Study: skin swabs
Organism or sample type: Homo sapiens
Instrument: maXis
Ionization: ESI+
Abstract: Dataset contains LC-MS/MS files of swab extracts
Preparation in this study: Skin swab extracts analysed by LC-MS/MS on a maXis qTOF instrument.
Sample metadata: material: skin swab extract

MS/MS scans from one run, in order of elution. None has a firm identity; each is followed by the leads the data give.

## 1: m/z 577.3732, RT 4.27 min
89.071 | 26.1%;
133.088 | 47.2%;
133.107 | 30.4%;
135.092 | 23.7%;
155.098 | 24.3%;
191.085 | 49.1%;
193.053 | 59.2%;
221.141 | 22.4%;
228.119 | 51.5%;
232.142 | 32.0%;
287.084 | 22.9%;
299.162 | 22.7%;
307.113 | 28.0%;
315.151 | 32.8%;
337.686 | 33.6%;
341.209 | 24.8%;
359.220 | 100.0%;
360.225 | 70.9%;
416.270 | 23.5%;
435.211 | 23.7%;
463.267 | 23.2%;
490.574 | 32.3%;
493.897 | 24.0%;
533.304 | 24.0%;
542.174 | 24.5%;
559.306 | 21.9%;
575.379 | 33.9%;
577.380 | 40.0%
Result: Small ions: 89.071 C3H9N2O+.

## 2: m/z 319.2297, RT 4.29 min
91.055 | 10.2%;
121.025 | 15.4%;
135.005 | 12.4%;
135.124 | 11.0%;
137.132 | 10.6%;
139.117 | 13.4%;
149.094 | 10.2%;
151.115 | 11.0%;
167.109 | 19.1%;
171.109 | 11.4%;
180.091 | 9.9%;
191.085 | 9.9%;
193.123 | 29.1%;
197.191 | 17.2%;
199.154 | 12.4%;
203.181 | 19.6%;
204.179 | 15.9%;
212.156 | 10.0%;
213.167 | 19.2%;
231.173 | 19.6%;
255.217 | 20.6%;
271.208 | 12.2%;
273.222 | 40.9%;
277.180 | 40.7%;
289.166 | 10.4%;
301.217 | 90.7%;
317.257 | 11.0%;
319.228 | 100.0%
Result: Ion formula probably C20H31O3+.
Annotated peaks: 91.055 C7H7+; 137.132 C10H17+; 149.094 C10H13O+; 193.123 C12H17O2+; 197.191 C13H25O+; 203.181 C15H23+; 231.173 C16H23O+ (C4H8O2 lost); 271.208 C19H27O+ (CH4O2 lost); 273.222 C19H29O+ (CH2O2 lost); 277.180 C17H25O3+ (C3H6 lost); 301.217 C20H29O2+ (H2O lost); 319.228 precursor

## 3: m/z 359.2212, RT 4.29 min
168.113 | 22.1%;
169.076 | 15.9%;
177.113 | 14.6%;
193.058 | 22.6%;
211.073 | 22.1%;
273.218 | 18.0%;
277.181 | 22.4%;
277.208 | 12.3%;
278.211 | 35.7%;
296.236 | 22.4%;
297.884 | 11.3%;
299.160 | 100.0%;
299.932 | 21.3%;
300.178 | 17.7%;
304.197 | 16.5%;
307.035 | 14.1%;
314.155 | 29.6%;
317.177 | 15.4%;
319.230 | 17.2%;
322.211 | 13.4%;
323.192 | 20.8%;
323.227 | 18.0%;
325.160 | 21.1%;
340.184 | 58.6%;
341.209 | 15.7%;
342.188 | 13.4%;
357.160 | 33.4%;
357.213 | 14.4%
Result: Precursor loses H2O to 341.209, C3H6 to 317.177, C3H2O3 to 273.218.

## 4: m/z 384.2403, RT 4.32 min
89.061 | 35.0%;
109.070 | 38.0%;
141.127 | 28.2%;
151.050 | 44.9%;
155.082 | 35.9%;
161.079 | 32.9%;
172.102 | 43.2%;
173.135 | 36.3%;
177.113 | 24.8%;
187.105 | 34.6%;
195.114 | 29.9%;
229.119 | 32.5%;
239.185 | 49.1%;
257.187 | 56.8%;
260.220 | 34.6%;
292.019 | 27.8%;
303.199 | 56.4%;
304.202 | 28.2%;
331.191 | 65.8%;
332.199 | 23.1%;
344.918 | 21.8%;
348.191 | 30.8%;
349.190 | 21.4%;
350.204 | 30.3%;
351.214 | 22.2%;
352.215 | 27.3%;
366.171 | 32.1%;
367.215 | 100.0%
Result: Ion formula probably C20H34NO6+. Another ion of the same compound would help confirm this.
Annotated peaks: 89.061 C4H9O2+; 141.127 C9H17O+; 161.079 C7H13O4+; 177.113 C8H17O4+; 195.114 C15H15+; 257.187 C18H25O+; 260.220 C14H30NO3+; 331.191 C20H27O4+ (2 H2O + NH3 lost); 352.215 C19H30NO5+ (CH4O lost); 367.215 C20H31O6+ (NH3 lost)

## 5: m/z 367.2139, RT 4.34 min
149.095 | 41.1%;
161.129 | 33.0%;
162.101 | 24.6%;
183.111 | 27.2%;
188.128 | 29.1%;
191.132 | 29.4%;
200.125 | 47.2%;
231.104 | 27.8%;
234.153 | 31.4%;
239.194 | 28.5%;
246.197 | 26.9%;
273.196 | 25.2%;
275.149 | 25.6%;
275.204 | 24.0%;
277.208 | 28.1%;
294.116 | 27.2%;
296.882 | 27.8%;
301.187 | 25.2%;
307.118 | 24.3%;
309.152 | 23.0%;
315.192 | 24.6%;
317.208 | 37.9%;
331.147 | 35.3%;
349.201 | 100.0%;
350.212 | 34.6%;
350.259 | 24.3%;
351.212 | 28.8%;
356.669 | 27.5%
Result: Ion formula probably C20H31O6+. This scan alone may not settle the call. Some main peaks are unassigned, so the spectrum may be mixed.

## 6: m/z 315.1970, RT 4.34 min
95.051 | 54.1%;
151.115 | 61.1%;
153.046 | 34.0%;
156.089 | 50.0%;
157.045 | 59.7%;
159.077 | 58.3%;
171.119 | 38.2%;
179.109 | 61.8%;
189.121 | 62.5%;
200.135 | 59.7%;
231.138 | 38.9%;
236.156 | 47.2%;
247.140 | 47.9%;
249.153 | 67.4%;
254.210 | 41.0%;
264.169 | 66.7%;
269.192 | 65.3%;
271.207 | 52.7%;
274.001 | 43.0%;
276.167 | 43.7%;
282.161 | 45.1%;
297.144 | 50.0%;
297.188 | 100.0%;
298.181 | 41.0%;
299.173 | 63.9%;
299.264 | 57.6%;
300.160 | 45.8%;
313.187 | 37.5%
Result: Precursor loses H2O to 297.188, CO2 to 271.207, CH2O2 to 269.192.

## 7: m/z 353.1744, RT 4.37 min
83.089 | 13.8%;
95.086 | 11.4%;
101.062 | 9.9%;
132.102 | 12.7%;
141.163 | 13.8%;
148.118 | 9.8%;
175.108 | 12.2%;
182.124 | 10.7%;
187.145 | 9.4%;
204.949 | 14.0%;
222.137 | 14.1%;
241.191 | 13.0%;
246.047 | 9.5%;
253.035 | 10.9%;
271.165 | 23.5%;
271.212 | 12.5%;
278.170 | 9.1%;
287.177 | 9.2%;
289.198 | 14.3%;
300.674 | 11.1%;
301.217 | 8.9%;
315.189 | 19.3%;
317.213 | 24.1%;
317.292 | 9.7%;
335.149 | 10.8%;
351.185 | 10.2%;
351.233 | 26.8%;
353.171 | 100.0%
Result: Ion formula C20H26NaO4+; adduct and structure open. Another ion of the same compound would help confirm this.

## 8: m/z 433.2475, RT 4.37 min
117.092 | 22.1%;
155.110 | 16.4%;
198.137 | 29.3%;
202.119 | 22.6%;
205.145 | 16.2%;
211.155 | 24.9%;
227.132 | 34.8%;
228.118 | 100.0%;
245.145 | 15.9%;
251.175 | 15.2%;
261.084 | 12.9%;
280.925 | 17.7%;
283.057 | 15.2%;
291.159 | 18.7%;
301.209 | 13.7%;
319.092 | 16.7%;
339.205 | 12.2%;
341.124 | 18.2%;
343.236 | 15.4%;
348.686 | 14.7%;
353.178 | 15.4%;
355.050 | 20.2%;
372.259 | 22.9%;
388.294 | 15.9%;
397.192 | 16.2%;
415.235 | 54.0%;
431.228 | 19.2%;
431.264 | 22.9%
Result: Ion formula probably C21H37O9+. This scan alone may not settle the call. Some main peaks are unassigned, so the spectrum may be mixed.

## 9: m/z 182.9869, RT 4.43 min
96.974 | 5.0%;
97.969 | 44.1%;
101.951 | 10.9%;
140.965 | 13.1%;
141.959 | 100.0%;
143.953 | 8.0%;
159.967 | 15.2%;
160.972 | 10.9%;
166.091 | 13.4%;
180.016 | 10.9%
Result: Reads as iron adduct ion (FeC5H7N2O2+).

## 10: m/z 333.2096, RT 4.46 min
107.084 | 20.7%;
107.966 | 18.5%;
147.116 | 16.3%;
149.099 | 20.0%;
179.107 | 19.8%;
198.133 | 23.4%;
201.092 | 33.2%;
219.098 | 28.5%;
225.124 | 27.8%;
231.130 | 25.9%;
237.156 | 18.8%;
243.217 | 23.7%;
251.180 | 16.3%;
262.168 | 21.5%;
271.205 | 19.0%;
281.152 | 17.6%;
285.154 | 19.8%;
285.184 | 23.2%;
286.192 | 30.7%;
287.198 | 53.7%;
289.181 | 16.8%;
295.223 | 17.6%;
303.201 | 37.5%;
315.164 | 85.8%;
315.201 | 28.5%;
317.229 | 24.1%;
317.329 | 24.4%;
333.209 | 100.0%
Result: Ion formula probably C20H29O4+. This scan alone may not settle the call.

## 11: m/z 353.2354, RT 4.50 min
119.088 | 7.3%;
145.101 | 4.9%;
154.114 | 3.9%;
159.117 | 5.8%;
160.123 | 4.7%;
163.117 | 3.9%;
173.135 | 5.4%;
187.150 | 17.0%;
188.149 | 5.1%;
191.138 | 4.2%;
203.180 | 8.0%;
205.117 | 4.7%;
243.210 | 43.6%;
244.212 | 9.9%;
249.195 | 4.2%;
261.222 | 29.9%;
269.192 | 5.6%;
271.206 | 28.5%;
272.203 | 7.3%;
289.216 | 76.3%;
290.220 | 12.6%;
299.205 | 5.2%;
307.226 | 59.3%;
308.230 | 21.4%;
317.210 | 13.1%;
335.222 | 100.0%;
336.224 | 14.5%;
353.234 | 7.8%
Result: Ion formula probably C20H33O5+.
Annotated peaks: 145.101 C11H13+; 159.117 C12H15+; 203.180 C15H23+; 243.210 C18H27+; 261.222 C18H29O+ (C2H4O4 lost); 269.192 C19H25O+ (CH8O4 lost); 271.206 C19H27O+ (CH6O4 lost); 289.216 C19H29O2+ (CH2O2 + H2O lost); 307.226 C19H31O3+ (CH2O2 lost); 317.210 C20H29O3+ (2 H2O lost); 335.222 C20H31O4+ (H2O lost); 353.234 precursor

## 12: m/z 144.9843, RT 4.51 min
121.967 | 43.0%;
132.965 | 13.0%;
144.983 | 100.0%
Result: Ion formula probably C5H2N2NaS+.

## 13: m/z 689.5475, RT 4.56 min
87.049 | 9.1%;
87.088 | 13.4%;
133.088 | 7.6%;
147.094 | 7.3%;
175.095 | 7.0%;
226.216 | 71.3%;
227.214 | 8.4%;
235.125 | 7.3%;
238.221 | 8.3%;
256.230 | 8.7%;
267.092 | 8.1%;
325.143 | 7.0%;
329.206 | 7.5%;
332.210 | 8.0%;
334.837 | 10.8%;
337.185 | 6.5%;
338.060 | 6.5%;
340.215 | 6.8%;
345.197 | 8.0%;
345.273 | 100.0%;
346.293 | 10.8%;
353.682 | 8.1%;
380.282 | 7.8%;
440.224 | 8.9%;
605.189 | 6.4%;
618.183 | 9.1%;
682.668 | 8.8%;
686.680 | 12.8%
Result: Ion formula probably C36H73N4O8+. This scan alone may not settle the call.
Annotated peaks: 226.216 C14H28NO+; 235.125 C16H15N2+; 256.230 C15H30NO2+; 345.273 C18H37N2O4+; 346.293 C19H40NO4+
Structure candidates for C18H36N2O4 [2M+H]+, most likely first: CCCCCCCCCCCC(=O)NCCN(CCO)CC(=O)O 0.30; not listed 0.70

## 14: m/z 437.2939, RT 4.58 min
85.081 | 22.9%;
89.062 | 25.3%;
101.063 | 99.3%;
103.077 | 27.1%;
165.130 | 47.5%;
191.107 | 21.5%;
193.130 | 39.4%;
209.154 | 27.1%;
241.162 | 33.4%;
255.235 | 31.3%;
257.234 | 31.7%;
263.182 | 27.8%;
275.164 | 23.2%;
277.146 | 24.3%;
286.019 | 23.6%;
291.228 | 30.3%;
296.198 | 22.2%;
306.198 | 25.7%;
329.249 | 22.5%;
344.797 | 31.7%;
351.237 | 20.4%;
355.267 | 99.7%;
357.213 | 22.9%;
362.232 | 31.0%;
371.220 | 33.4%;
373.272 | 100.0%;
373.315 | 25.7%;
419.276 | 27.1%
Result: Ion formula probably C25H41O6+. This scan alone may not settle the call.

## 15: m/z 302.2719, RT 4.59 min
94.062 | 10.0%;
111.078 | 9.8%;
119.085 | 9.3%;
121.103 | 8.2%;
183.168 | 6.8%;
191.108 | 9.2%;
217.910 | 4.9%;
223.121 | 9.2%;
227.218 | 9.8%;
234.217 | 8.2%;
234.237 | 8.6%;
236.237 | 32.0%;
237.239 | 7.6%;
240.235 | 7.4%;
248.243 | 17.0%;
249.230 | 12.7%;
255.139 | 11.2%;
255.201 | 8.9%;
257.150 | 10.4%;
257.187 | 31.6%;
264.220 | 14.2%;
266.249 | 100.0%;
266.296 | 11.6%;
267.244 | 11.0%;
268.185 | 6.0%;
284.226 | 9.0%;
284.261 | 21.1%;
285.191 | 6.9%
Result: Ion formula probably C17H36NO3+. This scan alone may not settle the call.
Annotated peaks: 119.085 C9H11+; 236.237 C16H30N+ (CH6O3 lost); 266.249 C17H32NO+ (2 H2O lost); 284.261 C17H34NO2+ (H2O lost)

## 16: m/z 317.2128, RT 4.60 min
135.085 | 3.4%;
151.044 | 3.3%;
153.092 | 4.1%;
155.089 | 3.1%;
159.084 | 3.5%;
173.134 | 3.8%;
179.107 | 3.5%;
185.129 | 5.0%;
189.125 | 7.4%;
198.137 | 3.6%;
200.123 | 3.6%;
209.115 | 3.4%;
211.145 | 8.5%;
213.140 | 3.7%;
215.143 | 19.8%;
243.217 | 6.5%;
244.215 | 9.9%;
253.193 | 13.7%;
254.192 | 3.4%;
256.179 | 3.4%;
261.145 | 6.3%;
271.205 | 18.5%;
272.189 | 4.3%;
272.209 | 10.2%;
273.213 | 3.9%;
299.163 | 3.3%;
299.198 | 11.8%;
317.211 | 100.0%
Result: Likely formula C20H28O3 ([M+H]+, ion C20H29O3+).

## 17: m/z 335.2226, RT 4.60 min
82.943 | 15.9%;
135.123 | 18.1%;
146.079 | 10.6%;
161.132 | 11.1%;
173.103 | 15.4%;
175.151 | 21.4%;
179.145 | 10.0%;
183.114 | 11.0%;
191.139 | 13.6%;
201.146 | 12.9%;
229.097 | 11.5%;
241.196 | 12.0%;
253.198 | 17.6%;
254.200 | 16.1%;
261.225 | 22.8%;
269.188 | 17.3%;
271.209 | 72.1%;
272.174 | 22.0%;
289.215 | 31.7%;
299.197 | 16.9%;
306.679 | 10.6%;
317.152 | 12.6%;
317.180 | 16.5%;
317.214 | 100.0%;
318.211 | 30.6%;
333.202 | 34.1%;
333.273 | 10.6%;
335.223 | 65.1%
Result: Likely formula C20H30O4 ([M+H]+, ion C20H31O4+).

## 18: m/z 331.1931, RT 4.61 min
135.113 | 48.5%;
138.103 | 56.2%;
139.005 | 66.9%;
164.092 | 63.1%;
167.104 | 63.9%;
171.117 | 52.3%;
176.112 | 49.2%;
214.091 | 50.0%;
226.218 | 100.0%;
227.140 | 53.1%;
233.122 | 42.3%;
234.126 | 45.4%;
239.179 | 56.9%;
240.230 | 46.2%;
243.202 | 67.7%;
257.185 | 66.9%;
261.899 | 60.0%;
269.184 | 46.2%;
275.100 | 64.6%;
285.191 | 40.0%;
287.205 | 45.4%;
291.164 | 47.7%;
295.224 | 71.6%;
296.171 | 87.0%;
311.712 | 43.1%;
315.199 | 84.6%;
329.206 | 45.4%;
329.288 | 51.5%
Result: Ion formula probably C20H27O4+. This scan alone may not settle the call. Some main peaks are unassigned, so the spectrum may be mixed.

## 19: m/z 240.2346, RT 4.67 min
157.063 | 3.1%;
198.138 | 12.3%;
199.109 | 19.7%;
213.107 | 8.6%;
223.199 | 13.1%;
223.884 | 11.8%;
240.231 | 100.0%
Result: Ion formula probably C15H30NO+. May be an in-source fragment.
